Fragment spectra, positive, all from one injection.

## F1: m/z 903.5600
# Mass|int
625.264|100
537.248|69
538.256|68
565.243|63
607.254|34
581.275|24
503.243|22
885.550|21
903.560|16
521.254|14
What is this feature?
Tentatively C=Cc1c(C)c2cc3nc(c4c5nc(cc6[nH]c(cc1[nH]2)c(C)c6CC)C(C)=C5C(=O)OC4(O)C(=O)OC)C(CCC(=O)OCC=C(C)CCCC(C)CCCC(C)CCCC(C)C)C3C or a related isomer (C55H74N4O7, [M+H]+). Class: Tetrapyrroles and derivatives. Estimated probability 0.63. Retention 22.7 min.
Fragment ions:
- 903.560 C55H75N4O7+ (precursor)
- 885.550 C55H73N4O6+ loss of H2O
- 625.264 C35H37N4O7+
- 607.254 C35H35N4O6+
- 581.275 C34H37N4O5+
- 565.243 C33H33N4O5+
- 537.248 C32H33N4O4+
Structure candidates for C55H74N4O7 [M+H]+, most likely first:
- C=Cc1c(C)c2cc3nc(c4c5nc(cc6[nH]c(cc1[nH]2)c(C)c6CC)C(C)=C5C(=O)OC4(O)C(=O)OC)C(CCC(=O)OCC=C(C)CCCC(C)CCCC(C)CCCC(C)C)C3C (0.63)
- none of these (0.37)

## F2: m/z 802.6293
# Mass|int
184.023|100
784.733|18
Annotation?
Tentative composition C45H89NO8P+. A better scan would help confirm this. Estimated probability 0.71. Retention 22.7 min.
Fragment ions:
- 184.023 C7H6NO5+

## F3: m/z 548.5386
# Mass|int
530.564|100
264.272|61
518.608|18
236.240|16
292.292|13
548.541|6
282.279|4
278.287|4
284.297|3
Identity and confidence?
Ion formula C36H70NO2+; adduct and structure open. A better scan would help confirm this. Much of the strong signal is not assigned to this ion. Retention 22.7 min.

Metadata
Source given for the study: soil microbial community
Instrument: LTQ Orbitrap Velos Pro
Treatment: dry soil, no rewetting
Method: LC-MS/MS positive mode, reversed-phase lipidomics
Material: arid grassland soil
Time: 0 min after wet-up
Data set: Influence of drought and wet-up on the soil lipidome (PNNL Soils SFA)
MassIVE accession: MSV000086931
